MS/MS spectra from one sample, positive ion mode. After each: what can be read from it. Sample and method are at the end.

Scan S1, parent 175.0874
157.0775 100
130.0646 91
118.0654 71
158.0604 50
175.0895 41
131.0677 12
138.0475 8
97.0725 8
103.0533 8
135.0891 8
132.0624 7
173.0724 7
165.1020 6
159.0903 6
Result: Ion C10H11N2O+, likely [M+H]+ of C10H10N2O; structure open. A better scan would help confirm this. Estimated probability 0.92. Observed at 45 s.
Assigned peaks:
103.0533 C8H7+ loss of C2H4N2O
118.0654 C8H8N+ loss of C2H3NO
130.0646 C9H8N+ loss of CH3NO
158.0604 C10H8NO+ loss of NH3
Chance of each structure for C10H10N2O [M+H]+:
2-amino-1-(1H-indol-3-yl)ethanone, NCC(=O)c1c[nH]c2ccccc12: 0.31
not listed: 0.69

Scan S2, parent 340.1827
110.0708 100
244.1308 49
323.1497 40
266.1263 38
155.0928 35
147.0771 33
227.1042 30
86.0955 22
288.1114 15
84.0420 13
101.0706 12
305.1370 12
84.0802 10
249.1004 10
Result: Ion C14H27N3NaO5+, likely [M+Na]+ of C14H27N3O5; structure open. This ion alone may not settle the call. Estimated probability 0.76. Observed at 46 s.
Assigned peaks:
84.0420 C2H7NNaO+
84.0802 C5H10N+
86.0955 C5H12N+
101.0706 C4H9N2O+
110.0708 C5H8N3+

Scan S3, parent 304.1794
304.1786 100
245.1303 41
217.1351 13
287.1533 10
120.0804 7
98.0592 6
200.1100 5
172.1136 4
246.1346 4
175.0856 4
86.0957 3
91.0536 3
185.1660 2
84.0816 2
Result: Likely N=C(N)NCCCC1NC(=O)C(Cc2ccccc2)NC1=O or a close isomer (C15H21N5O2, [M+H]+). Class: Carboxylic acids and derivatives. Estimated probability 0.74. Observed at 47 s.
Assigned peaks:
84.0816 C5H10N+
86.0957 C5H12N+
91.0536 C7H7+
98.0592 C5H8NO+
120.0804 C8H10N+
175.0856 C10H11N2O+
217.1351 C13H17N2O+ loss of C2H5N3O
245.1303 C14H17N2O2+ loss of CH5N3
304.1786 C15H22N5O2+ precursor
Chance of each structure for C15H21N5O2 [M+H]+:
N=C(N)NCCCC1NC(=O)C(Cc2ccccc2)NC1=O: 0.74
not listed: 0.26

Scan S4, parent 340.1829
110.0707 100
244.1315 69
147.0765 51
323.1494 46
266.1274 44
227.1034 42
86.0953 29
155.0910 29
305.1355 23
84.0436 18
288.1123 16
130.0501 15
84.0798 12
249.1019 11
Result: Best ion formula, uncertain: C14H27N3NaO5+. This ion alone may not settle the call. Estimated probability 0.70. Observed at 47 s.
Assigned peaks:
84.0436 C4H6NO+
84.0798 C5H10N+
86.0953 C5H12N+
110.0707 C5H8N3+
130.0501 C5H8NO3+

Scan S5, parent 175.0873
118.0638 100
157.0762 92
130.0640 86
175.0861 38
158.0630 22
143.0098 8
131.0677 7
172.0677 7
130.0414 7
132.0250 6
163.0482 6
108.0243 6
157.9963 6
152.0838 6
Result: Ion C10H11N2O+, likely [M+H]+ of C10H10N2O; structure open. A better scan would help confirm this. Estimated probability 0.92. Observed at 47 s.
Assigned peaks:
118.0638 C8H8N+ loss of C2H3NO
130.0640 C9H8N+ loss of CH3NO
157.0762 C10H9N2+ loss of H2O
175.0861 C10H11N2O+ precursor
Chance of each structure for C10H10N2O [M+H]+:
2-amino-1-(1H-indol-3-yl)ethanone, NCC(=O)c1c[nH]c2ccccc12: 0.31
not listed: 0.69

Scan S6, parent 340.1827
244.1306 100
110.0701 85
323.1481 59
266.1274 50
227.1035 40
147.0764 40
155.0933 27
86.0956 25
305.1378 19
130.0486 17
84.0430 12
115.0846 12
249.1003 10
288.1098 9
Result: Best ion formula, uncertain: C14H27N3NaO5+. This ion alone may not settle the call. Estimated probability 0.71. Observed at 48 s.
Assigned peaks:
86.0956 C5H12N+
115.0846 C5H11N2O+

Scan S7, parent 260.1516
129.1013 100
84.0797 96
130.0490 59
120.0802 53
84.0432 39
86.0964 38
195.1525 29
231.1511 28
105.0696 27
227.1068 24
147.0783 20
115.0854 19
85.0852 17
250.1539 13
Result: Best ion formula, uncertain: C12H22NO5+. The call may need more than this one scan. Estimated probability 0.61. Observed at 48 s.
Assigned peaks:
84.0432 C4H6NO+
84.0797 C5H10N+
86.0964 C5H12N+
105.0696 C8H9+
120.0802 C8H10N+
130.0490 C5H8NO3+

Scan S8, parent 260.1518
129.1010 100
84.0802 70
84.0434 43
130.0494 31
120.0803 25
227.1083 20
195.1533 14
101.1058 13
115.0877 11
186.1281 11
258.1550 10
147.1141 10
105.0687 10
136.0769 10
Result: [M+H]+ of C13H17N5O; a weak lead is 1,N6-Hydroxy-epoxyoctenal-adenine, CCCCCC(O)c1cnc2c3[nH]cnc3ncn12 or something close to it. The call may need more than this one scan. Estimated probability 0.60. Observed at 49 s.
Assigned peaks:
84.0434 C4H6NO+
84.0802 C5H10N+
101.1058 C5H13N2+
105.0687 C8H9+
115.0877 C5H11N2O+
120.0803 C8H10N+
129.1010 C6H13N2O+
136.0769 C8H10NO+
Chance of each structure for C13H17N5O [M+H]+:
1,N6-Hydroxy-epoxyoctenal-adenine, CCCCCC(O)c1cnc2c3[nH]cnc3ncn12: 0.44
not listed: 0.56

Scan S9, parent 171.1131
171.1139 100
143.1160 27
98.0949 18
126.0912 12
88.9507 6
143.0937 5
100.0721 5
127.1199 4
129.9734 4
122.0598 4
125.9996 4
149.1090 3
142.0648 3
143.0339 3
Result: Ion C8H15N2O2+, likely [M+H]+ of C8H14N2O2; structure open. Class: Carboxylic acids and derivatives. Estimated probability 0.81. Observed at 50 s.
Assigned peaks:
98.0949 C6H12N+ loss of C2H3NO2
122.0598 C7H8NO+ loss of CH7NO
126.0912 C7H12NO+ loss of CH3NO
143.1160 C7H15N2O+ loss of CO
171.1139 C8H15N2O2+ precursor
Chance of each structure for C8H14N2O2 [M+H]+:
2-methyl-5-propan-2-yl-2,5-dihydropyrazine-3,6-diol, CC1N=C(O)C(C(C)C)N=C1O: 0.31
Levetiracetam, CCC(C(N)=O)N1CCCC1=O: 0.13
6-ethyl-1-methyl-1,4-diazepane-2,3-dione, CCC1CNC(=O)C(=O)N(C)C1: 0.04
not listed: 0.52

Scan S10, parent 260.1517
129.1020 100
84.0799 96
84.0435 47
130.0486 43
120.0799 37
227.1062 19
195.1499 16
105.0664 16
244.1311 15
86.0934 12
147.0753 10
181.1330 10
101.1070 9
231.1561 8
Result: [M+H]+ of C13H17N5O; a weak lead is 1,N6-Hydroxy-epoxyoctenal-adenine, CCCCCC(O)c1cnc2c3[nH]cnc3ncn12 or something close to it. The call may need more than this one scan. Estimated probability 0.59. Observed at 51 s.
Assigned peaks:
84.0435 C4H6NO+
84.0799 C5H10N+
101.1070 C5H13N2+
120.0799 C8H10N+
129.1020 C6H13N2O+
Chance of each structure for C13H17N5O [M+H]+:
1,N6-Hydroxy-epoxyoctenal-adenine, CCCCCC(O)c1cnc2c3[nH]cnc3ncn12: 0.44
not listed: 0.56

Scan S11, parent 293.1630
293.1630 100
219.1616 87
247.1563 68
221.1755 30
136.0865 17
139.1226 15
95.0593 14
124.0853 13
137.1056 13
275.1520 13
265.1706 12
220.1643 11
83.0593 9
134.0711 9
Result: The ion is C14H21N4O3+. Class: Carboxylic acids and derivatives. Estimated probability 0.99. Observed at 51 s.
Assigned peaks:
83.0593 C4H7N2+
95.0593 C5H7N2+
124.0853 C6H10N3+
134.0711 C7H8N3+
136.0865 C7H10N3+
137.1056 C8H13N2+
139.1226 C8H15N2+
221.1755 C12H21N4+ loss of C2O3
247.1563 C13H19N4O+ loss of CH2O2
275.1520 C14H19N4O2+ loss of H2O
293.1630 C14H21N4O3+ precursor
Chance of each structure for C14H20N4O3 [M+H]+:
CC(C)CC1NC=CN(C(Cc2cnc[nH]2)C(=O)O)C1=O (in silico): 0.10
not listed: 0.90

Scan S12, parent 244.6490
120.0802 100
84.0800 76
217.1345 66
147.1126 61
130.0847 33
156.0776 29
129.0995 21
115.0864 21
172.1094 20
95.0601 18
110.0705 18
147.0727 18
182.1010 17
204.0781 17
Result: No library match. Formula: undetermined. Observed at 52 s.

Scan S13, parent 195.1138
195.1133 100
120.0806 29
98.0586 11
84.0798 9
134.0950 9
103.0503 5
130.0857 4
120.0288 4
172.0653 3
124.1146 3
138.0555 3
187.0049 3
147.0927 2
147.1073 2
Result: Best ion formula, uncertain: C10H15N2O2+. Estimated probability 0.61. Observed at 52 s.
Assigned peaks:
84.0798 C5H10N+
98.0586 C5H8NO+ loss of C5H7NO
103.0503 C3H7N2O2+ loss of C7H8
120.0806 C8H10N+ loss of C2H5NO2
130.0857 C6H12NO2+ loss of C4H3N
134.0950 C9H12N+ loss of CH3NO2
138.0555 C7H8NO2+ loss of C3H7N
147.0927 C9H11N2+ loss of CH4O2
195.1133 C10H15N2O2+ precursor

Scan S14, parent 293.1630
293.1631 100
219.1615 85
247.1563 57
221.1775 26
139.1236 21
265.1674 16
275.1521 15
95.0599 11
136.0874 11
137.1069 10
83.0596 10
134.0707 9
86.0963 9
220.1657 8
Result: The ion is C14H21N4O3+. Class: Carboxylic acids and derivatives. Estimated probability 0.99. Observed at 53 s.
Assigned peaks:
83.0596 C4H7N2+
86.0963 C5H12N+
95.0599 C5H7N2+
134.0707 C7H8N3+
136.0874 C7H10N3+
137.1069 C8H13N2+
139.1236 C8H15N2+
221.1775 C12H21N4+ loss of C2O3
247.1563 C13H19N4O+ loss of CH2O2
265.1674 C13H21N4O2+ loss of CO
275.1521 C14H19N4O2+ loss of H2O
293.1631 C14H21N4O3+ precursor
Chance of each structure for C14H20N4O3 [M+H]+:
CC(C)CC1NC=CN(C(Cc2cnc[nH]2)C(=O)O)C1=O (in silico): 0.10
not listed: 0.90

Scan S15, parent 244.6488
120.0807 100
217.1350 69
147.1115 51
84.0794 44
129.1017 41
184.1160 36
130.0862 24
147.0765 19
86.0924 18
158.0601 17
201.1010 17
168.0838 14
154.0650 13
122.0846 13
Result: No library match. Formula: undetermined. Observed at 53 s.

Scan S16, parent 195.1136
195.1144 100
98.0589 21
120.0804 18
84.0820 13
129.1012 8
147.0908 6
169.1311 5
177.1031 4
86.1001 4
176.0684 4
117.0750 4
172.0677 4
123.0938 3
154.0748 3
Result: Best ion formula, uncertain: C10H15N2O2+. Estimated probability 0.60. Observed at 53 s.
Assigned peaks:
84.0820 C5H10N+
98.0589 C5H8NO+ loss of C5H7NO
120.0804 C8H10N+ loss of C2H5NO2
129.1012 C6H13N2O+ loss of C4H2O
147.0908 C9H11N2+ loss of CH4O2
177.1031 C10H13N2O+ loss of H2O
195.1144 C10H15N2O2+ precursor

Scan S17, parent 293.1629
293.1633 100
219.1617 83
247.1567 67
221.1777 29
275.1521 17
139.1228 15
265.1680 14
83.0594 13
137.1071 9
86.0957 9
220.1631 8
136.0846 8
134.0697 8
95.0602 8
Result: The ion is C14H21N4O3+. Class: Carboxylic acids and derivatives. Estimated probability 0.99. Observed at 54 s.
Assigned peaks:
83.0594 C4H7N2+
86.0957 C5H12N+
95.0602 C5H7N2+
134.0697 C7H8N3+
137.1071 C8H13N2+
139.1228 C8H15N2+
221.1777 C12H21N4+ loss of C2O3
247.1567 C13H19N4O+ loss of CH2O2
265.1680 C13H21N4O2+ loss of CO
275.1521 C14H19N4O2+ loss of H2O
293.1633 C14H21N4O3+ precursor
Chance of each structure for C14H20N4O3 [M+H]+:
CC(C)CC1NC=CN(C(Cc2cnc[nH]2)C(=O)O)C1=O (in silico): 0.10
not listed: 0.90

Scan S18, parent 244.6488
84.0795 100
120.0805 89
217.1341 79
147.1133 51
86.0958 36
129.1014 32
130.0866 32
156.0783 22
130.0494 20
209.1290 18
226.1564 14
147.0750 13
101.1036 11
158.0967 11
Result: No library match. Formula: undetermined. Observed at 54 s.

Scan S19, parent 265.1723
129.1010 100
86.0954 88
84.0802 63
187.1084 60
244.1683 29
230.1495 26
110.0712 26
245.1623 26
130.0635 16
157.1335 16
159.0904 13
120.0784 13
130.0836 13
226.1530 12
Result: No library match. Formula: undetermined. Small ions: 86.0954 C5H12N+, 84.0802 C5H10N+. Often a marker: 86.0954 (leucine or isoleucine immonium), 84.0802 (lysine or pipecolate immonium); isomers are possible. Observed at 55 s.

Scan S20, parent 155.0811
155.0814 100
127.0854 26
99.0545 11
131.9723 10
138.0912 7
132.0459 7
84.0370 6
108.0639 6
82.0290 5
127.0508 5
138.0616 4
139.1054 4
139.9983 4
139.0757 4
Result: Best ion formula, uncertain: C7H11N2O2+. Observed at 57 s.

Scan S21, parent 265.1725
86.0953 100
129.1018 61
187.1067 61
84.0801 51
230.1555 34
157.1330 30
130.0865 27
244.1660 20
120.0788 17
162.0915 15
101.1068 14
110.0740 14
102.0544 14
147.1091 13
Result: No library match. Formula: undetermined. Small ions: 102.0544 C4H8NO2+, 101.1068 C5H13N2+, 86.0953 C5H12N+, 84.0801 C5H10N+. Often a marker: 86.0953 (leucine or isoleucine immonium), 84.0801 (lysine or pipecolate immonium); isomers are possible. Observed at 57 s.

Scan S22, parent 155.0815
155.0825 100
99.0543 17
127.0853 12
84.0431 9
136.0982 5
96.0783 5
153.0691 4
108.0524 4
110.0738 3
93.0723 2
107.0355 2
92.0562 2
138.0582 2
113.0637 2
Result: Best ion formula, uncertain: C7H11N2O2+. Estimated probability 0.80. Observed at 58 s.
Assigned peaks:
84.0431 C4H6NO+ loss of C3H5NO
99.0543 C4H7N2O+ loss of C3H4O
127.0853 C6H11N2O+ loss of CO
155.0825 C7H11N2O2+ precursor

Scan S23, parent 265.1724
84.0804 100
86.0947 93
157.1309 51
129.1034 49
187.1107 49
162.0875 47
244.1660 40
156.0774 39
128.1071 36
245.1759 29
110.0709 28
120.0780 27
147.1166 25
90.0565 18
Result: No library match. Formula: undetermined. Small ions: 147.1166 C11H15+, 129.1034 C6H13N2O+, 86.0947 C5H12N+, 84.0804 C5H10N+. Often a marker: 86.0947 (leucine or isoleucine immonium), 84.0804 (lysine or pipecolate immonium); isomers are possible. Observed at 58 s.

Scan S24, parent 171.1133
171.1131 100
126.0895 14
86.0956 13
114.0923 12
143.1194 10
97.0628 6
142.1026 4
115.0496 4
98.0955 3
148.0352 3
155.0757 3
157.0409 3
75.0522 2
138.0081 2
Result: Ion C8H15N2O2+, likely [M+H]+ of C8H14N2O2; structure open. Class: Carboxylic acids and derivatives. A better scan would help confirm this. Estimated probability 0.93. Observed at 59 s.
Assigned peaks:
86.0956 C5H12N+ loss of C3H3NO2
98.0955 C6H12N+ loss of C2H3NO2
114.0923 C6H12NO+ loss of C2H3NO
115.0496 C4H7N2O2+ loss of C4H8
126.0895 C7H12NO+ loss of CH3NO
171.1131 C8H15N2O2+ precursor
Chance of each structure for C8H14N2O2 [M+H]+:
CCC(C)C1NC(=O)CNC1=O: 0.11
3-(2-methylpropyl)piperazine-2,5-dione, CC(C)CC1NC(=O)CNC1=O: 0.10
3,3-diethylpiperazine-2,5-dione, CCC1(CC)NC(=O)CNC1=O: 0.10
5,5-diethyl-1,3-diazinane-4,6-dione, CCC1(CC)C(=O)NCNC1=O: 0.04
not listed: 0.65

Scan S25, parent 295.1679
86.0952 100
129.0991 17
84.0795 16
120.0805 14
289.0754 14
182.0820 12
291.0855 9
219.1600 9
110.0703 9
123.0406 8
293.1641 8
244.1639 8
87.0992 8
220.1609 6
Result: Likely H-Leu-Tyr-OH, CC(C)CC(N)C(=O)NC(Cc1ccc(O)cc1)C(=O)O or a close isomer (C15H22N2O4, [M+H]+). Class: Carboxylic acids and derivatives. A better scan would help confirm this. Estimated probability 0.72. Observed at 60 s.
Assigned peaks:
84.0795 C5H10N+
86.0952 C5H12N+
120.0805 C8H10N+
123.0406 C2H7N2O4+
182.0820 C9H12NO3+
Chance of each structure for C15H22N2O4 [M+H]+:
H-Leu-Tyr-OH, CC(C)CC(N)C(=O)NC(Cc1ccc(O)cc1)C(=O)O: 0.25
Ile-Tyr, CCC(C)C(N)C(=O)NC(Cc1ccc(O)cc1)C(=O)O: 0.08
not listed: 0.67

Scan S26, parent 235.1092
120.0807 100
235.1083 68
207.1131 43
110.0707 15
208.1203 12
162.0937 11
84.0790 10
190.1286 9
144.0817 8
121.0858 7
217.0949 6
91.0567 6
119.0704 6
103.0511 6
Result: Ion C12H15N2O3+, likely [M+H]+ of C12H14N2O3; structure open. Estimated probability 0.79. Observed at 60 s.
Assigned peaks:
84.0790 C5H10N+
103.0511 C3H7N2O2+
119.0704 C5H11O3+
120.0807 C8H10N+
144.0817 C10H10N+ loss of C2H5NO3
207.1131 C11H15N2O2+ loss of CO
217.0949 C12H13N2O2+ loss of H2O
235.1083 C12H15N2O3+ precursor
Chance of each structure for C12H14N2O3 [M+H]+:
3-acetamido-2-oxo-4-phenylbutanamide, CC(=O)NC(Cc1ccccc1)C(=O)C(N)=O: 0.09
CYCLO(-PHE-SER), O=C1NC(Cc2ccccc2)C(=O)NC1CO: 0.09
not listed: 0.82

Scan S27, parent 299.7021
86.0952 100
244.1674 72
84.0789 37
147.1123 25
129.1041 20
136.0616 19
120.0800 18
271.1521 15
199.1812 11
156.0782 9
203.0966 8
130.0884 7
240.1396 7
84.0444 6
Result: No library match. Formula: undetermined. Small ions: 86.0952 C5H12N+, 84.0789 C5H10N+, 84.0444 C4H6NO+. Often a marker: 86.0952 (leucine or isoleucine immonium), 84.0789 (lysine or pipecolate immonium); isomers are possible. Observed at 60 s.

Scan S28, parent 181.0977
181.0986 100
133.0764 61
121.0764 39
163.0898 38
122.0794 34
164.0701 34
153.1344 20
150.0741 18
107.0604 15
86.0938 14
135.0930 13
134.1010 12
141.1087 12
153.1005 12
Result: The ion is C9H13N2O2+. Observed at 60 s.

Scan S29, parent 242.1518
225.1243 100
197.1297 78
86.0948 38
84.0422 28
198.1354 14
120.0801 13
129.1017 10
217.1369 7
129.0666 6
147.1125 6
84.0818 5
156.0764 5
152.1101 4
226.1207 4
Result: [M+H]+ of C11H19N3O3; a weak lead is CC(C)CC1NC(=O)C(CCC(N)=O)NC1=O or something close to it. Estimated probability 0.61. Observed at 61 s.
Assigned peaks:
84.0818 C5H10N+
86.0948 C5H12N+
120.0801 C8H10N+
129.0666 C5H9N2O2+
129.1017 C6H13N2O+
147.1125 C6H15N2O2+ loss of C5H5NO
156.0764 C6H10N3O2+ loss of C5H10O
197.1297 C10H17N2O2+ loss of CH3NO
225.1243 C11H17N2O3+ loss of NH3
Chance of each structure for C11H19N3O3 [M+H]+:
CC(C)CC1NC(=O)C(CCC(N)=O)NC1=O: 0.61
3-(5-butan-2-yl-3,6-dioxopiperazin-2-yl)propanamide, CCC(C)C1NC(=O)C(CCC(N)=O)NC1=O (in silico): 0.03
not listed: 0.36

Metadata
Source: Escherichia coli
Acquired on: maXis 4G
Sample: material: culture supernatant; extract: solid-phase extraction, methanol eluate; medium: tryptic soy broth
Project: AMG Bloom Attack
Tags: bacteria, cultures, bloom
Accession: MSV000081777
